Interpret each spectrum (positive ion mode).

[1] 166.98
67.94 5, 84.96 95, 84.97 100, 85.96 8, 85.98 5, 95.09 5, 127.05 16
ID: Reads as inorganic or metal-containing ion. A better scan would help confirm this. Eluted at 392 s.

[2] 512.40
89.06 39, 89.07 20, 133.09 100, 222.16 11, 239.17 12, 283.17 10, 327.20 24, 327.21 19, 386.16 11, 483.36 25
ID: Tentative composition C29H54NO6+. Eluted at 626 s.

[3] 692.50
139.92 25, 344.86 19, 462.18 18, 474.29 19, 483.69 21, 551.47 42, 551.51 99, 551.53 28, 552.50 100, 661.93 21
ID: Reads as inorganic or metal-containing ion. Eluted at 642 s.

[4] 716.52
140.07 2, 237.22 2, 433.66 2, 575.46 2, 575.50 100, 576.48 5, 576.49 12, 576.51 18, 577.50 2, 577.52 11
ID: A weak lead: PE 34:2, C39H74NO8P, [M+H]+. A better scan would help confirm this. Eluted at 761 s.

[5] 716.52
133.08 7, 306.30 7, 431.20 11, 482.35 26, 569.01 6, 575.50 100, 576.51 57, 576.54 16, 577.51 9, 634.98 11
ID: Likely formula C39H74NO8P ([M+H]+, ion C39H75NO8P+). Eluted at 781 s.

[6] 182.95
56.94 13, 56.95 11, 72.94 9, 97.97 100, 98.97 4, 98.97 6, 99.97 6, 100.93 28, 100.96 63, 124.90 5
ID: Reads as inorganic or metal-containing ion. Eluted at 1000 s.

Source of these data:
Source given for the study: cover crops
Preparation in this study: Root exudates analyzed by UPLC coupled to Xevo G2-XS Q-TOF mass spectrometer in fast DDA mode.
This injection: material: root exudate
Title: CoverCrop RootExudates LCMS/MS DDA
